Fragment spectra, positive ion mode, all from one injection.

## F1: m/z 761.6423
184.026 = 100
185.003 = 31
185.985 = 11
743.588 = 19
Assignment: Tentative composition C43H88N2O6P+. What was isolated is the M+2 isotope of that ion. Observed at 1321 s.

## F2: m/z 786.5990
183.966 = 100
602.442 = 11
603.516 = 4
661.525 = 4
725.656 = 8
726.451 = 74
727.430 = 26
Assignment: Tentative composition C44H85NO8P+. Much of the strong signal is not assigned to this ion. Observed at 1310 s.

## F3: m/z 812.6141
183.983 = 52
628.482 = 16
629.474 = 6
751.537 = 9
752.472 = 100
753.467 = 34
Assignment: Tentative composition C46H87NO8P+. Much of the strong signal is not assigned to this ion. Observed at 1315 s.

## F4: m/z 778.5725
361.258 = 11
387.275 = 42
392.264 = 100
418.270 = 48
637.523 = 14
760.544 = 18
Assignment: Ion formula C45H81NO7P+; adduct and structure open. A better scan would help confirm this. Observed at 1310 s.

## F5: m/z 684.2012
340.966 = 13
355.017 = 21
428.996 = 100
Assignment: Reads as siloxane background ion. A better scan would help confirm this. Observed at 1299 s.

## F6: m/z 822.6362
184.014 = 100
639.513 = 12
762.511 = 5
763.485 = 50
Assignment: Tentative composition C48H89NO7P+. A better scan would help confirm this. Observed at 1299 s.
Peak assignments: 639.513 C38H72O5P+ loss of C10H17NO2

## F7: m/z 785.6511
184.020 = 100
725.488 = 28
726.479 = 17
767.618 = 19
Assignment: Tentative composition C45H90N2O6P+. Observed at 1316 s.

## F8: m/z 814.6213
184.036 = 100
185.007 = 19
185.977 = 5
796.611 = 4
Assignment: A weak lead: PC 38:3, C46H86NO8P, [M+H]+. What was isolated is the M+2 isotope of that ion. Observed at 1311 s.

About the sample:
MS platform: LTQ Velos ETD
Run type: pooled QC
Method: LC-MS/MS lipidomics positive mode
Study: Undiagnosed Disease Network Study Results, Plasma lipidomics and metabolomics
